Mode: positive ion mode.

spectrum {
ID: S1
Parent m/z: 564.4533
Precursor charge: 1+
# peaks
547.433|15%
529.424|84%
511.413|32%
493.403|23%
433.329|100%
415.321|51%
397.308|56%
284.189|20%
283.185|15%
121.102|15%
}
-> No formula scored well. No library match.

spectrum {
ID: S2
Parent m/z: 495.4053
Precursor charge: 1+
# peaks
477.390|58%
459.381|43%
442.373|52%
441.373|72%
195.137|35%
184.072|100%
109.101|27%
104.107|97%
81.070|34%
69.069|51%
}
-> Precursor loses 3 H2O to 441.373. Fragments with one fitting formula: 109.101 C8H13+, 104.107 C5H14NO+, 81.070 C6H9+, 69.069 C5H9+. Possible markers: 104.107 (choline). No formula scored well. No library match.

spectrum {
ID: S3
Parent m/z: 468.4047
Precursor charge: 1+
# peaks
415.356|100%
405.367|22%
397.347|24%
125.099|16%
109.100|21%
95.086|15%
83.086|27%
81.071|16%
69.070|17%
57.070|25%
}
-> Tentative composition C28H54NO4+. Estimated probability 0.57.
Peak assignments: 57.070 C4H9+; 69.070 C5H9+; 83.086 C6H11+; 95.086 C7H11+; 397.347 C28H45O+ (H9NO3 lost); 415.356 C28H47O2+ (2 H2O + NH3 lost)

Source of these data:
Species: Homo sapiens
MS platform: 6545 Q-TOF LC/MS
Project: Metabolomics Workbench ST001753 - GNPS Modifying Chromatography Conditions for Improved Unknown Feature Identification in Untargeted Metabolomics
Tags: GNPS
